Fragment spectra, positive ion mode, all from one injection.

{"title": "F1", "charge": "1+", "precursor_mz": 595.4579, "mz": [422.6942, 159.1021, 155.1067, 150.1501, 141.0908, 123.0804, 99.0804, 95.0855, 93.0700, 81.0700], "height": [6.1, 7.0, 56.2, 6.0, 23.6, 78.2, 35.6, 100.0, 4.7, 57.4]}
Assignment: Formula candidates: C35H63O7+ (91% of fragment height); C36H59N4O3+ (91% of fragment height). Top candidate: [M+H]+ of C35H62O7. Under C35H63O7+: fragments: 159.1021 C8H15O3+, 155.1067 C9H15O2+, 141.0908 C8H13O2+, 123.0804 C8H11O+, 99.0804 C6H11O+, 95.0855 C7H11+, 93.0700 C7H9+, 81.0700 C6H9+. It comes off at 9.5 min.

{"title": "F2", "charge": "1+", "precursor_mz": 447.3448, "mz": [447.3447, 203.2296, 199.7874, 182.1737, 149.0231, 105.0335, 91.1020, 76.9273], "height": [100.0, 5.6, 6.8, 6.0, 14.0, 84.6, 5.3, 4.9], "annotation": ["C26H48NaO4+ precursor", "", "", "", "", "C7H5O+", "", ""]}
Assignment: Likely formula C26H48O4 ([M+Na]+, ion C26H48NaO4+). It comes off at 9.8 min.
Possible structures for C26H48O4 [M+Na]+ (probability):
29% DINCH, CC(C)CCCCCCOC(=O)C1CCCCC1C(=O)OCCCCCCC(C)C
71% none of these

{"title": "F3", "charge": "1+", "precursor_mz": 379.1904, "mz": [379.1919, 255.0652, 195.0286, 177.0183, 157.0735, 105.0333, 89.0961, 86.9492, 72.9588], "height": [15.4, 100.0, 95.2, 11.3, 4.5, 17.9, 4.4, 4.8, 4.1], "annotation": ["C24H27O4+ precursor", "C15H11O4+", "", "C9H5O4+", "", "C7H5O+", "C5H13O+", "", ""]}
Assignment: Ion formula probably C24H27O4+. It comes off at 10.4 min.

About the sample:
Source given for the study: environmental samples
Mass spectrometer: Q Exactive
Study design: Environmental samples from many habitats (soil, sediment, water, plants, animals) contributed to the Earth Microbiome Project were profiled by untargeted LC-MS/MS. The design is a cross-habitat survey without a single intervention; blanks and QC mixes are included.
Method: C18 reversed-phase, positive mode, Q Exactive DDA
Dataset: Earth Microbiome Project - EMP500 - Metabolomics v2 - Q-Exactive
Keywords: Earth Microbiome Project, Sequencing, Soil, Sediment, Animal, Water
